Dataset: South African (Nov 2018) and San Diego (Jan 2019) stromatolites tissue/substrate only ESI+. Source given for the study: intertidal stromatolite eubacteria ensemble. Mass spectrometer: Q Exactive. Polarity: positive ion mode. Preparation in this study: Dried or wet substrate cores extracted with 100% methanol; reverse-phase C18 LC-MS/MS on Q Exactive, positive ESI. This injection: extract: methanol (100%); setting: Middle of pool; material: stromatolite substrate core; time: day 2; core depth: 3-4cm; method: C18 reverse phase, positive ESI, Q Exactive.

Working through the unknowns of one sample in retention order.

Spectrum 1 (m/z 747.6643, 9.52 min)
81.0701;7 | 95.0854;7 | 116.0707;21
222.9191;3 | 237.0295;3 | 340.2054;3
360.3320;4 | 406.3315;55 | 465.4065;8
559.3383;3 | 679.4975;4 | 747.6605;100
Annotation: By mass alone: 116.0707 C5H10NO2+, 95.0854 C7H11+, 81.0701 C6H9+. Candidate ion formulas, none certain: C46H87N2O5+ (76% of fragment height).

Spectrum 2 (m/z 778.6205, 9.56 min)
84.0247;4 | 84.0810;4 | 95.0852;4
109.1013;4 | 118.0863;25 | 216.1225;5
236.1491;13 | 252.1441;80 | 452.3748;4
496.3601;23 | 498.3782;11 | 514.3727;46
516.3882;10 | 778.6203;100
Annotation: By mass alone: 118.0863 C5H12NO2+, 95.0852 C7H11+.

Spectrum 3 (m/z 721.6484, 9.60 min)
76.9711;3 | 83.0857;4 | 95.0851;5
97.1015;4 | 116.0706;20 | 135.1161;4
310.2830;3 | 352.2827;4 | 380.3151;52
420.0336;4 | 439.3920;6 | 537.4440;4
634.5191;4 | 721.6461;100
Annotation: By mass alone: 135.1161 C10H15+, 116.0706 C5H10NO2+, 95.0851 C7H11+.

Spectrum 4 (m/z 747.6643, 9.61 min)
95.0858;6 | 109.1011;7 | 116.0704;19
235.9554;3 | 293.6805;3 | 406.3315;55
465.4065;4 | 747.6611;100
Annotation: By mass alone: 116.0704 C5H10NO2+, 109.1011 C8H13+, 95.0858 C7H11+.

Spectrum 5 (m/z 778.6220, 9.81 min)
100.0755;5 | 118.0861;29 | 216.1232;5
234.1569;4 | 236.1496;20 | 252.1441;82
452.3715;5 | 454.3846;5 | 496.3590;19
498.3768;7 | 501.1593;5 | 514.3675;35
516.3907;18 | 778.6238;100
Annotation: By mass alone: 118.0861 C5H12NO2+.

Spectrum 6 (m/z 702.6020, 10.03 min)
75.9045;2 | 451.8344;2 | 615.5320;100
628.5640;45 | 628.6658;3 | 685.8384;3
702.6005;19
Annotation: Candidate ion formulas, none certain: C44H80NO5+ (73% of fragment height). If C44H80NO5+: fragments: 628.5640 C41H74NO3+, 615.5320 C40H71O4+.

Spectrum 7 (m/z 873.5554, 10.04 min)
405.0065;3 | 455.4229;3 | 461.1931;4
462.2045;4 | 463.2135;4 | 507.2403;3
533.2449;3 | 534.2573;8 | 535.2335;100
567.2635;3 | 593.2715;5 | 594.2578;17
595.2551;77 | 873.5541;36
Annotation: Fragments: 595.2551 C34H35N4O6+, 594.2578 C35H36N3O6+, 535.2335 C32H31N4O4+. C54H73N4O6+; most likely C54H72N4O6 as [M+H]+. No structure assigned. Likely class: Tetrapyrroles and derivatives.
Candidates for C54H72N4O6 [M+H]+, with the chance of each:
CCC1=C(C)c2cc3[nH]c(cc4nc(c5c6[nH]c(cc1n2)c(C)c6C(=O)C5C(=O)OC)C(CCC(=O)OCC=C(C)CCCC(C)CCCC(C)CCCC(C)C)C4C)c(C)c3C=O, p=0.30
C=CC1=C(C)C2=NC1=CC1=NC(=CC3=C(C)C4=C(O)C(O)(C(=O)OC)C(=C5NC(=C2)CC5CCC(=O)OCC=C(C)CCCC(C)CCCC(C)CCCC(C)C)C4=N3)C(CC)=C1C, p=0.05
something else, p=0.65

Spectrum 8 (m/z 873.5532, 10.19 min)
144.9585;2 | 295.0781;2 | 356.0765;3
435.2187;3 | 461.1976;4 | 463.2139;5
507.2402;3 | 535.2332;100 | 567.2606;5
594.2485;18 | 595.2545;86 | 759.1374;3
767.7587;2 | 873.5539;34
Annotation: Assigned ions: 595.2545 C34H35N4O6+, 535.2332 C32H31N4O4+. C54H73N4O6+; most likely C54H72N4O6 as [M+H]+. No structure assigned.
Candidates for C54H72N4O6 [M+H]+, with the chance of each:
CCC1=C(C)c2cc3[nH]c(cc4nc(c5c6[nH]c(cc1n2)c(C)c6C(=O)C5C(=O)OC)C(CCC(=O)OCC=C(C)CCCC(C)CCCC(C)CCCC(C)C)C4C)c(C)c3C=O, p=0.30
C=CC1=C(C)C2=NC1=CC1=NC(=CC3=C(C)C4=C(O)C(O)(C(=O)OC)C(=C5NC(=C2)CC5CCC(=O)OCC=C(C)CCCC(C)CCCC(C)CCCC(C)C)C4=N3)C(CC)=C1C, p=0.05
something else, p=0.65

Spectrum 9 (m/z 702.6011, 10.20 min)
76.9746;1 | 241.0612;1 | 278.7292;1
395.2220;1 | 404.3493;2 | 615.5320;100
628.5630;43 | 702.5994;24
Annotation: Candidate ion formulas, none certain: C42H81NNaO5+ (85% of fragment height).

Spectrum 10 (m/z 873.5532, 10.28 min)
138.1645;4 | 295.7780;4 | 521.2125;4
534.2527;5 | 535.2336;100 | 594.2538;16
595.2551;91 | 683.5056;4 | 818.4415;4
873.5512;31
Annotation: Fragments: 595.2551 C34H35N4O6+, 535.2336 C32H31N4O4+. C54H73N4O6+; most likely C54H72N4O6 as [M+H]+. No structure assigned.
Candidates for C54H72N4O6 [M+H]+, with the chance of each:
CCC1=C(C)c2cc3[nH]c(cc4nc(c5c6[nH]c(cc1n2)c(C)c6C(=O)C5C(=O)OC)C(CCC(=O)OCC=C(C)CCCC(C)CCCC(C)CCCC(C)C)C4C)c(C)c3C=O, p=0.30
C=CC1=C(C)C2=NC1=CC1=NC(=CC3=C(C)C4=C(O)C(O)(C(=O)OC)C(=C5NC(=C2)CC5CCC(=O)OCC=C(C)CCCC(C)CCCC(C)CCCC(C)C)C4=N3)C(CC)=C1C, p=0.05
something else, p=0.65

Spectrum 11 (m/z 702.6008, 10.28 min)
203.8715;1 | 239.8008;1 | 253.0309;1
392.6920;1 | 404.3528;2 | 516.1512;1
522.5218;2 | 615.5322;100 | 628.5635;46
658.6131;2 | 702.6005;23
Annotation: Candidate ion formulas, none certain: C44H80NO5+ (79% of fragment height).

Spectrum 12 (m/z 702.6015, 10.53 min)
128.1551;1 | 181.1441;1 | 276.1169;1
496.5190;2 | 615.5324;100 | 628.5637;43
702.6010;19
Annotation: Candidate ion formulas, none certain: C44H80NO5+ (90% of fragment height); C42H81NNaO5+ (95% of fragment height).

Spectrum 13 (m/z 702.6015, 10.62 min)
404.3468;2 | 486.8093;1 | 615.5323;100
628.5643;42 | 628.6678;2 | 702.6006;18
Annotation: Candidate ion formulas, none certain: C44H80NO5+ (81% of fragment height).

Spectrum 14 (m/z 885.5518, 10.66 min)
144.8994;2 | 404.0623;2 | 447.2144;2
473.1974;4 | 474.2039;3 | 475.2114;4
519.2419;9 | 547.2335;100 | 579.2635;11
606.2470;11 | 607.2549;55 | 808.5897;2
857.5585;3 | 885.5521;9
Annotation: [M+H]+ of C55H72N4O6; a weak lead is Pheophytin-b, C=Cc1c(C)c2cc3nc(c4c5[nH]c(cc6nc(cc1[nH]2)C(C=O)=C6CC)c(C)c5C(=O)C4C(=O)OC)C(CCC(=O)OCC=C(C)CCCC(C)CCCC(C)CCCC(C)C)C3C or something close to it.
Candidates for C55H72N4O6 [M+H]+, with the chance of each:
Pheophytin-b, C=Cc1c(C)c2cc3nc(c4c5[nH]c(cc6nc(cc1[nH]2)C(C=O)=C6CC)c(C)c5C(=O)C4C(=O)OC)C(CCC(=O)OCC=C(C)CCCC(C)CCCC(C)CCCC(C)C)C3C, p=0.66
something else, p=0.34

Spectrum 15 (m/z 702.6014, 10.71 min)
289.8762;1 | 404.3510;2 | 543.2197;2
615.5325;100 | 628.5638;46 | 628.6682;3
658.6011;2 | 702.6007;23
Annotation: Candidate ion formulas, none certain: C44H80NO5+ (77% of fragment height). If right, neutral C44H76O5, [M+NH4]+. If C44H80NO5+: main product ions: 628.5638 C41H74NO3+, 615.5325 C40H71O4+.
